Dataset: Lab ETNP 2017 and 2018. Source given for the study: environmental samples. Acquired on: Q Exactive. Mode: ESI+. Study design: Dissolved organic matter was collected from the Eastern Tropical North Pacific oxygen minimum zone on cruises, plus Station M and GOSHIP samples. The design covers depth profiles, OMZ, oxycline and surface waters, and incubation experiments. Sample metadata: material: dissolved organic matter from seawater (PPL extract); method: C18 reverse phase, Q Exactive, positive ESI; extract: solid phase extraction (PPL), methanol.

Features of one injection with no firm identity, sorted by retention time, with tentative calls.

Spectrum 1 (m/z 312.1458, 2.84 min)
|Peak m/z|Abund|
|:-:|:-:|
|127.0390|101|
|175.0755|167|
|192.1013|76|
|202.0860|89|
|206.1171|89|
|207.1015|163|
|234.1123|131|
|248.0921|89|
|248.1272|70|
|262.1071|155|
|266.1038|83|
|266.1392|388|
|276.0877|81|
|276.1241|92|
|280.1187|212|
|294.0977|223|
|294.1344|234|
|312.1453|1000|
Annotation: Likely formula C15H21NO6 ([M+H]+, ion C15H22NO6+).
Possible structures for C15H21NO6 [M+H]+ (probability): Domoic acid, CC(=CC=CC(C)C(=O)O)C1CNC(C(=O)O)C1CC(=O)O, p=0.21; other, p=0.79
Peak formulas, by exact mass: m/z 127.0390 C6H7O3+; m/z 175.0755 C11H11O2+; m/z 192.1013 C11H14NO2+; m/z 202.0860 C12H12NO2+; m/z 206.1171 C12H16NO2+; m/z 207.1015 C12H15O3+; m/z 234.1123 C13H16NO3+; m/z 248.0921 C13H14NO4+; m/z 248.1272 C14H18NO3+; m/z 262.1071 C14H16NO4+; m/z 266.1392 C14H20NO4+; m/z 276.1241 C15H18NO4+; m/z 280.1187 C14H18NO5+; m/z 294.1344 C15H20NO5+; m/z 312.1453 precursor

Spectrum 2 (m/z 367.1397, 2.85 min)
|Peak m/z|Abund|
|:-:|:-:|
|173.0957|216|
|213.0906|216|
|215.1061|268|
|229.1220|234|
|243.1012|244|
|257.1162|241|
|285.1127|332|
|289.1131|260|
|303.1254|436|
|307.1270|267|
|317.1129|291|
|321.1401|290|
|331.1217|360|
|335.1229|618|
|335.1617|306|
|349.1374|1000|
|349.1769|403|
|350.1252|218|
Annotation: Best ion formula, uncertain: C18H23O8+. This scan alone may not settle the call.

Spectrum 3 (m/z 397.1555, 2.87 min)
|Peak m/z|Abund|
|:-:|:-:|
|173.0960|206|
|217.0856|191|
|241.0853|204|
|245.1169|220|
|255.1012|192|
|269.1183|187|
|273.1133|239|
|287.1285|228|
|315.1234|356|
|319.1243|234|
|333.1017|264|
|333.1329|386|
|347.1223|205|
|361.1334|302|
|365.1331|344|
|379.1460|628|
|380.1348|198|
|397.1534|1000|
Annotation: Reads as calcium adduct ion (CaC15H32NO6Cl+).

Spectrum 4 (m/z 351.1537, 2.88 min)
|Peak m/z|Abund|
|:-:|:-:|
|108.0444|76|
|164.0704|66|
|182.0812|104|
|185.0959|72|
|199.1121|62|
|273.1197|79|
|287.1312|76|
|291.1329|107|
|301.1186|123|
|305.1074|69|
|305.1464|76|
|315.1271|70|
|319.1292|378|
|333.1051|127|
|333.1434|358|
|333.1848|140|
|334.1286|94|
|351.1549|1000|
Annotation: Best ion formula, uncertain: C17H23N2O6+.
Peak formulas, by exact mass: m/z 108.0444 C6H6NO+; m/z 164.0704 C9H10NO2+; m/z 182.0812 C9H12NO3+; m/z 185.0959 C13H13O+; m/z 199.1121 C14H15O+; m/z 273.1197 C12H19NO6+•; m/z 291.1329 C15H19N2O4+; m/z 301.1186 C16H17N2O4+; m/z 319.1292 C16H19N2O5+; m/z 333.1434 C17H21N2O5+; m/z 334.1286 C17H20NO6+; m/z 351.1549 precursor

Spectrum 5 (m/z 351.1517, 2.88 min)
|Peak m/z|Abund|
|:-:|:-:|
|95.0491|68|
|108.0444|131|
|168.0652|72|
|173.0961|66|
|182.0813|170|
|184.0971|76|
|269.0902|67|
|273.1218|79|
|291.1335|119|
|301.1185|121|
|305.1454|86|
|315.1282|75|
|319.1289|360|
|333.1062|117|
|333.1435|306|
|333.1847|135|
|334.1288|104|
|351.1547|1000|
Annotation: Reads as metal adduct ion.

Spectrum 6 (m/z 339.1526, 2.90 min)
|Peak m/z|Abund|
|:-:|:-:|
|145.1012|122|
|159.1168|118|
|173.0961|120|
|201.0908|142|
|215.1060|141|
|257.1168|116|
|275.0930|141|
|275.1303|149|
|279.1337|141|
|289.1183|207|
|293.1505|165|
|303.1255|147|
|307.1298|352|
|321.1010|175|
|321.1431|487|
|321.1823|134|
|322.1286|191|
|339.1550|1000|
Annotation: Neutral losses: H2O to 321.1431. Small ions: 159.1168 C12H15+, 145.1012 C11H13+.

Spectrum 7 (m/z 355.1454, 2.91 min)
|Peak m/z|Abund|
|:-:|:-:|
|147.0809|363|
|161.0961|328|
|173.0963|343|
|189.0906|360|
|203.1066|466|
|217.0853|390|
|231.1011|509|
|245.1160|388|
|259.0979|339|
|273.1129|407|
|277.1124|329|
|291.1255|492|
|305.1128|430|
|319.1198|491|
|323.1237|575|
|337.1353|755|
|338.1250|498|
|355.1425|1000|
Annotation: Reads as calcium adduct ion (CaC13H31O6S+). This scan alone may not settle the call.

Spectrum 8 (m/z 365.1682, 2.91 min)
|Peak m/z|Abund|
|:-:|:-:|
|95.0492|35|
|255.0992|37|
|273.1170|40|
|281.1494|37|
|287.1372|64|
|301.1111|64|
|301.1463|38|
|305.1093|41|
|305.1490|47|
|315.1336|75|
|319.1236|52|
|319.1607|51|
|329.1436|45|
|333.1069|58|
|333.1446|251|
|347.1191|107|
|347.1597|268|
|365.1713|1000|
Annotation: Small ions: 95.0492 C6H7O+.

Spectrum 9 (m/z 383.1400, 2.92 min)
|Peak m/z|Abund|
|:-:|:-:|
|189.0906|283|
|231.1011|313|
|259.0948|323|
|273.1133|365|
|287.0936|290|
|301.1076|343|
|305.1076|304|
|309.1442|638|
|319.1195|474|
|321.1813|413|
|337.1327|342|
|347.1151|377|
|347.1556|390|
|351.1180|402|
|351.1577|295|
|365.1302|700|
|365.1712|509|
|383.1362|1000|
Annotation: Reads as calcium adduct ion (CaC12H29N3O6S+).

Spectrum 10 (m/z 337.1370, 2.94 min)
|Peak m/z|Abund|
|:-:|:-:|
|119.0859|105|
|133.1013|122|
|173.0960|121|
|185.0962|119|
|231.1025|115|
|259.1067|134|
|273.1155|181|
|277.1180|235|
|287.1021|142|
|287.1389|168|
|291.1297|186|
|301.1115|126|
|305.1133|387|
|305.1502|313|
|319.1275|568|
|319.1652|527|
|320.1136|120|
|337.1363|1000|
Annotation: Neutral losses: H2O to 319.1275. Small ions: 133.1013 C10H13+, 119.0859 C9H11+.

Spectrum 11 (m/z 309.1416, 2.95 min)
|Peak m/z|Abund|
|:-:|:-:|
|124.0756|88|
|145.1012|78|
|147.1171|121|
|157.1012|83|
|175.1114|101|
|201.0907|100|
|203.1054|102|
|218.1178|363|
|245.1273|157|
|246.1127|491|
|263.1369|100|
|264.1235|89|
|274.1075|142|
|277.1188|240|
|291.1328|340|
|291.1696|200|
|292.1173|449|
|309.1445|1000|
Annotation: Reads as calcium adduct ion (CaC10H27N3O3S+).

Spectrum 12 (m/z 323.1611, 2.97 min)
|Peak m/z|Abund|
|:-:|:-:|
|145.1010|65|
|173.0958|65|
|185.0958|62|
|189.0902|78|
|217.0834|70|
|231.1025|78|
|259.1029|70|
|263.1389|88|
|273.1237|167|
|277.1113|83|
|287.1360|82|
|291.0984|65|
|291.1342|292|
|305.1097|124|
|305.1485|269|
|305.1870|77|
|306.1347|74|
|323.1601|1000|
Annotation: Best ion formula, uncertain: C16H23N2O5+.
Peak formulas, by exact mass: m/z 145.1010 C11H13+; m/z 173.0958 C12H13O+; m/z 185.0958 C13H13O+; m/z 189.0902 C12H13O2+; m/z 231.1025 C14H15O3+; m/z 263.1389 C14H19N2O3+; m/z 273.1237 C15H17N2O3+; m/z 291.1342 C15H19N2O4+; m/z 305.1485 C16H21N2O4+; m/z 306.1347 C16H20NO5+; m/z 323.1601 precursor

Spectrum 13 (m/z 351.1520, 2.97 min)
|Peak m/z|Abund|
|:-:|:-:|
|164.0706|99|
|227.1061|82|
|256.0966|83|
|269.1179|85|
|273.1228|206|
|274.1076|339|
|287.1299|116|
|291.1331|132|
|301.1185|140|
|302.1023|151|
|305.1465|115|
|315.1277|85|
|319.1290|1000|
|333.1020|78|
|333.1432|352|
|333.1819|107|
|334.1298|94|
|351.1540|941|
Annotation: Reads as metal adduct ion.

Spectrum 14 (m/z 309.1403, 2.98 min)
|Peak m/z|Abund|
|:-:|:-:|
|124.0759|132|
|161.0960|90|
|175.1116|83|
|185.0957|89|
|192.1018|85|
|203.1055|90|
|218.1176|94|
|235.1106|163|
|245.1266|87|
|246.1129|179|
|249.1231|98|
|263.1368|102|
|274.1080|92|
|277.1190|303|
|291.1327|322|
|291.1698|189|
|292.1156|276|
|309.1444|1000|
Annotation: Small ions: 124.0759 C7H10NO+.

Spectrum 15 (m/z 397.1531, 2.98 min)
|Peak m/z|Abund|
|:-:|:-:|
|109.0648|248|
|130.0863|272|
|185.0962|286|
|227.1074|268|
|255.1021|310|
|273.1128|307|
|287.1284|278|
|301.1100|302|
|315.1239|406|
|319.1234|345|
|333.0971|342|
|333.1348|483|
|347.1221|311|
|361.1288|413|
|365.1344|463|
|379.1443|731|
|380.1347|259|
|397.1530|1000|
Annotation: Reads as calcium adduct ion (CaC15H33O7S+).

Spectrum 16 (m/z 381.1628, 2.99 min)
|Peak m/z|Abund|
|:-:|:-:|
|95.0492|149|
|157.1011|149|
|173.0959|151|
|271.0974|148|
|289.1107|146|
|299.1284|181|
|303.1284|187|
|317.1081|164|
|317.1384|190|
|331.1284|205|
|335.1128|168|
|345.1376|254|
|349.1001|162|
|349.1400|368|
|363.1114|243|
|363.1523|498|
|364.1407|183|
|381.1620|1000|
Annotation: Neutral losses: H2O to 363.1523. Small ions: 157.1011 C12H13+, 95.0492 C6H7O+.

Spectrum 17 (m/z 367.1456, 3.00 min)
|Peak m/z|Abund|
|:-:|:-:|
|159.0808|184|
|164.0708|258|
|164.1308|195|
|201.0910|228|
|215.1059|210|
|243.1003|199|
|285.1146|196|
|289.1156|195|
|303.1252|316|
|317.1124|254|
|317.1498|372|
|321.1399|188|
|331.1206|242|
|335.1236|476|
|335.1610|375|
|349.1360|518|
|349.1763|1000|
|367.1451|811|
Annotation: Best ion formula, uncertain: C21H20FN2O3+. This scan alone may not settle the call.
Peak formulas, by exact mass: m/z 201.0910 C13H13O2+; m/z 215.1059 C14H15O2+; m/z 285.1146 C20H15NO+•; m/z 303.1252 C20H17NO2+•; m/z 321.1399 C20H18FN2O+; m/z 331.1206 C21H17NO3+•; m/z 349.1360 C21H18FN2O2+; m/z 367.1451 precursor

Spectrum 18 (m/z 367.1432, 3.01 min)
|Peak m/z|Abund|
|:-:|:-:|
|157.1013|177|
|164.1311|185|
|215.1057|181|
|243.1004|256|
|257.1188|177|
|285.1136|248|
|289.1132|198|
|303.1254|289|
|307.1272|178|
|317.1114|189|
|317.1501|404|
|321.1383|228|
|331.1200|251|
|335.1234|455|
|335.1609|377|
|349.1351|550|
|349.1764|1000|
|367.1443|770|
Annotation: Likely formula C21H19FN2O3 ([M+H]+, ion C21H20FN2O3+).
Peak formulas, by exact mass: m/z 215.1057 C14H15O2+; m/z 289.1132 C19H14FN2+; m/z 331.1200 C21H17NO3+•; m/z 349.1351 C21H18FN2O2+; m/z 367.1443 precursor

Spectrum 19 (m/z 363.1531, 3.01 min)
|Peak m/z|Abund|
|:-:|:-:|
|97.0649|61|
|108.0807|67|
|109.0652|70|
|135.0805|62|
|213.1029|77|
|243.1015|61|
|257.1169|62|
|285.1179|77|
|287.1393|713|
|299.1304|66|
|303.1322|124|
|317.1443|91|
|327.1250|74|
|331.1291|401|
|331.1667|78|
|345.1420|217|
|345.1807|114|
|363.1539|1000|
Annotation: Neutral losses: H2O to 345.1420, C2H4O2 to 303.1322. Small ions: 135.0805 C9H11O+, 109.0652 C7H9O+, 108.0807 C7H10N+, 97.0649 C6H9O+.

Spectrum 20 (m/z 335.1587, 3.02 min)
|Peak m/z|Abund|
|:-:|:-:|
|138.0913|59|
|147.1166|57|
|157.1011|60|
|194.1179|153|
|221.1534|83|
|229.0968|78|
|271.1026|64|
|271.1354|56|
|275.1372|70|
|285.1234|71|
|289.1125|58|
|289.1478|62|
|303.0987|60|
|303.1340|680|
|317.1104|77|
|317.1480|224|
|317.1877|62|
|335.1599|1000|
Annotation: Best ion formula, uncertain: C17H23N2O5+.
Peak formulas, by exact mass: m/z 138.0913 C8H12NO+; m/z 147.1166 C11H15+; m/z 157.1011 C12H13+; m/z 194.1179 C11H16NO2+; m/z 221.1534 C14H21O2+; m/z 229.0968 C13H13N2O2+; m/z 285.1234 C16H17N2O3+; m/z 303.1340 C16H19N2O4+; m/z 335.1599 precursor

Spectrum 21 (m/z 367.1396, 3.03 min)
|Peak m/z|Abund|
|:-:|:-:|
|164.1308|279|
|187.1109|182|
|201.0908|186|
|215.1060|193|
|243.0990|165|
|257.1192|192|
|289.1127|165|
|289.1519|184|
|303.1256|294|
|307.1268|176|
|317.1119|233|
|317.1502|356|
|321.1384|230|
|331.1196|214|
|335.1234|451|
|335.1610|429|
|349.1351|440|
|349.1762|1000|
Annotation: The ion is C18H23O8+. This scan alone may not settle the call.

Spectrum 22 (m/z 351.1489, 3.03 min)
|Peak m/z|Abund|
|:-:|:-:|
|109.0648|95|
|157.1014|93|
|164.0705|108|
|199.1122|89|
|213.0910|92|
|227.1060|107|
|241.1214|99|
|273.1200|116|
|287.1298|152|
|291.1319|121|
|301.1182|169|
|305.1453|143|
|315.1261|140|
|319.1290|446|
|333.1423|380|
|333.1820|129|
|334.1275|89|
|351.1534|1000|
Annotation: Reads as calcium adduct ion (CaC12H29N3O4S+).

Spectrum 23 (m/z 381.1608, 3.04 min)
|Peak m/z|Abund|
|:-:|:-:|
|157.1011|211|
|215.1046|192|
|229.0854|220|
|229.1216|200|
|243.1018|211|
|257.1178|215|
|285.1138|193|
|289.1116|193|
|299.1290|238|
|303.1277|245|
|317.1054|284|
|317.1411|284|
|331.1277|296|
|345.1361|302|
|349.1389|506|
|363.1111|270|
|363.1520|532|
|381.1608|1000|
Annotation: Reads as calcium adduct ion (CaC15H33O6S+).

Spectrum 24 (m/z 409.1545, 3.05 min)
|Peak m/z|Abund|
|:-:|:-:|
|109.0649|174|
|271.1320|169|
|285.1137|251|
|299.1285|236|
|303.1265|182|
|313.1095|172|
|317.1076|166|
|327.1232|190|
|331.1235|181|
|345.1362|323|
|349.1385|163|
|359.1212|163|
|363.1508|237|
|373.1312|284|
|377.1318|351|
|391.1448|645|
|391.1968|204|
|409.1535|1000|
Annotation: Reads as calcium adduct ion (CaC16H32NO6Cl+).

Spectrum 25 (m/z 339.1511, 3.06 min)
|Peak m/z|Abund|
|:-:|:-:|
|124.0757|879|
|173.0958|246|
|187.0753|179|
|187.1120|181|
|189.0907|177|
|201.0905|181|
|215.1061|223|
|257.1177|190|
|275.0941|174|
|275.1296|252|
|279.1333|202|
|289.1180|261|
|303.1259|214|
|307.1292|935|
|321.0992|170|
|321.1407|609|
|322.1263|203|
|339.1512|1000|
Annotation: Reads as calcium adduct ion (CaC11H29N3O4S+).
